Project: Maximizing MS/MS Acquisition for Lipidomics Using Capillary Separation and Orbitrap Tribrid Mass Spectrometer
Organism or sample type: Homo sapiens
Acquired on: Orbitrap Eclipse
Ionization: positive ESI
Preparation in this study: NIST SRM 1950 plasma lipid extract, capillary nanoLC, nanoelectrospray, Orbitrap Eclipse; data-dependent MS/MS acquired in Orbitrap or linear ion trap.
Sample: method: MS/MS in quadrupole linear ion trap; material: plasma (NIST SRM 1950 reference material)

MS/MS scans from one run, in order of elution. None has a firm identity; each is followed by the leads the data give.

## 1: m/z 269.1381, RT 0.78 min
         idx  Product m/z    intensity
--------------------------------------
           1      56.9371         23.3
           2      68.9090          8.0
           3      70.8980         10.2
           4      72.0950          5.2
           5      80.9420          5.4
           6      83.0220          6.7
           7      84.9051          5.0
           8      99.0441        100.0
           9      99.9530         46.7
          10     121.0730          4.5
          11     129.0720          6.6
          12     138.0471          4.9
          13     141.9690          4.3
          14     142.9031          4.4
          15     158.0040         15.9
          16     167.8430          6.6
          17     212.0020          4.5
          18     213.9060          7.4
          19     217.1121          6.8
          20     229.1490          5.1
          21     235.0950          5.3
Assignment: Tentative composition C14H21O5+.
Fragment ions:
  235.0950: C13H15O4+
  99.0441: C5H7O2+

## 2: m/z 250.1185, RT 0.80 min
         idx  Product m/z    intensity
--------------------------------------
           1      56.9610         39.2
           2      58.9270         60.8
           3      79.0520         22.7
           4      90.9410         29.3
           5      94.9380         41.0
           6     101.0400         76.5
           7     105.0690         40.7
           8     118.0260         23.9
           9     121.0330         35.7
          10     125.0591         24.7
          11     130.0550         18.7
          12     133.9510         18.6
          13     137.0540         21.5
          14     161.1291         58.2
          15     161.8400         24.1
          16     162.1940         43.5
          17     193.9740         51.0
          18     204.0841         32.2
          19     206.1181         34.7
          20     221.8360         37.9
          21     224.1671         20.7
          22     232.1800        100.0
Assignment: Not annotated.

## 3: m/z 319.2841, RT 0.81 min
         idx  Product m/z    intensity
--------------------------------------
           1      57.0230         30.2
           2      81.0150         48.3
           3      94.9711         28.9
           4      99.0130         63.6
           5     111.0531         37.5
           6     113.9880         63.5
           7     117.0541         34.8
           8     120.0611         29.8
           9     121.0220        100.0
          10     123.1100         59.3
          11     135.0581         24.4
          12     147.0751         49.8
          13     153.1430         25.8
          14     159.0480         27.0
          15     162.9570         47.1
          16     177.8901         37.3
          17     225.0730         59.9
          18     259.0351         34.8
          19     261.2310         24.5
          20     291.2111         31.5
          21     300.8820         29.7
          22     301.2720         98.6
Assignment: Mass differences fit H2O to 301.2720.
